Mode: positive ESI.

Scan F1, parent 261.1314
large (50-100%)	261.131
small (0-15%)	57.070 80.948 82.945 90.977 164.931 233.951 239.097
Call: The ion is C10H22NaO6+. This ion alone may not settle the call. Elutes at 307 s.

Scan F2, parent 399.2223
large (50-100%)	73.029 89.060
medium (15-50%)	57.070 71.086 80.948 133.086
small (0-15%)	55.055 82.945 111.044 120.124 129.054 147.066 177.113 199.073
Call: Ion C17H35O10+, likely [M+H]+ of C17H34O10; structure open. Elutes at 308 s.
Annotated peaks: 55.055 = C4H7+ | 57.070 = C4H9+ | 71.086 = C5H11+ | 73.029 = C3H5O2+ | 89.060 = C4H9O2+ | 111.044 = C6H7O2+ | 129.054 = C6H9O3+ | 133.086 = C6H13O3+ | 147.066 = C6H11O4+
Structure candidates for C17H34O10 [M+H]+, most likely first: 17% O=COCCOCCOCCOCCOCCOCCOCCOCCO (in silico) | 15% O=C(O)CCOCCOCCOCCOCCOCCOCCOCCO | 68% none of these

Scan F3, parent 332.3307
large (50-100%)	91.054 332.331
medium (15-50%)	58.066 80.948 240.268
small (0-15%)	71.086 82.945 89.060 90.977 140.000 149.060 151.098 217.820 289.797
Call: [M]+ of C23H42N; probably Benzyl-dimethyl-tetradecylammonium, CCCCCCCCCCCCCC[N+](C)(C)Cc1ccccc1 or a near isomer. This scan alone may not settle the call. Elutes at 307 s.
Annotated peaks: 58.066 = C3H8N+ | 71.086 = C5H11+ | 91.054 = C7H7+ | 240.268 = C16H34N+ loss of C7H8 | 332.331 = precursor
Structure candidates for C23H42N [M]+, most likely first: 90% Benzyl-dimethyl-tetradecylammonium, CCCCCCCCCCCCCC[N+](C)(C)Cc1ccccc1 | 10% none of these

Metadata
Acquired on: Q Exactive
Run type: blank
Method: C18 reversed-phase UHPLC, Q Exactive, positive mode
Project: EMP 500 Metabolomics
Repository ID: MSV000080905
